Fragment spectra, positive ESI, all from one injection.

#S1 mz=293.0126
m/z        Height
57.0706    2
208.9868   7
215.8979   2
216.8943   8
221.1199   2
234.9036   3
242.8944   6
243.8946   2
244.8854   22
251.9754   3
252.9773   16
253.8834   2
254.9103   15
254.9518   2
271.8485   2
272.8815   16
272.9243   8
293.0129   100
Ion formula C9H10N4NaO2S2+; adduct and structure open. This ion alone may not settle the call. Eluted at 2.0 min.

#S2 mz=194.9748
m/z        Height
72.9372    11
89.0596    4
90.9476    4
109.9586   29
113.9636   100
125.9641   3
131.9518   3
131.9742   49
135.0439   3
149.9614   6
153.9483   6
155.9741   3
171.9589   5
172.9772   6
Reads as inorganic or metal-containing ion. Confidence 0.80. Eluted at 1.9 min.

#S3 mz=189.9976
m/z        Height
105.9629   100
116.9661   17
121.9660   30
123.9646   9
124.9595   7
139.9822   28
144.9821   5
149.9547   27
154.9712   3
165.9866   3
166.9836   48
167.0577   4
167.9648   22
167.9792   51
Reads as inorganic or metal-containing ion. Confidence 0.80. Eluted at 1.6 min.

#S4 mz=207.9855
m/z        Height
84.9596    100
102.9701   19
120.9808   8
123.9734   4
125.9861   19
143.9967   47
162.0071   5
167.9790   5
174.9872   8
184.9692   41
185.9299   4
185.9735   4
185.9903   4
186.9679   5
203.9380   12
Reads as inorganic or metal-containing ion. Confidence 0.80. Eluted at 1.6 min.

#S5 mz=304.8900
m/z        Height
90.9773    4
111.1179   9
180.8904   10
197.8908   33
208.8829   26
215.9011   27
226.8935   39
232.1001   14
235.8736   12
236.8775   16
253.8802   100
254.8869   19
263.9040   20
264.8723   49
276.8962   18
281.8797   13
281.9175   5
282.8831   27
Reads as inorganic or metal-containing ion. Confidence 0.80. Eluted at 2.0 min.

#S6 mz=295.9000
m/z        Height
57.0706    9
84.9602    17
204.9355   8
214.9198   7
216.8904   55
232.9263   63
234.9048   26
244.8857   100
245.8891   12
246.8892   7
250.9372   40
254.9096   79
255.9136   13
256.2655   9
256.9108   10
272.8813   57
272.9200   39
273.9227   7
Reads as inorganic or metal-containing ion. Confidence 0.80. Eluted at 1.6 min.

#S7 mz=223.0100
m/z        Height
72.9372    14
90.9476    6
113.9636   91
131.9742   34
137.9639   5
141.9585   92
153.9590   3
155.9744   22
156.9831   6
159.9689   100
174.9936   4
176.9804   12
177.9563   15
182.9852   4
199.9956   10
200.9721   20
Reads as inorganic or metal-containing ion. Confidence 0.80. Eluted at 1.8 min.

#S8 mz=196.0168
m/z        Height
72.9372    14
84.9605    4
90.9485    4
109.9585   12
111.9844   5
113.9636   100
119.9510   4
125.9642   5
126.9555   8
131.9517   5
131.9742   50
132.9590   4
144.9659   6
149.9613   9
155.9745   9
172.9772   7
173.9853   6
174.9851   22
Reads as inorganic or metal-containing ion. Confidence 0.80. Eluted at 1.6 min.

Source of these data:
Acquired on: Q Exactive
Preparation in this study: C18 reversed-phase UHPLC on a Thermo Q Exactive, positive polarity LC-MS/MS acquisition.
Method: C18 RP-UHPLC, positive mode, Q Exactive
Run type: standard
Project: ONR HumanStudy
Keywords: Sleep
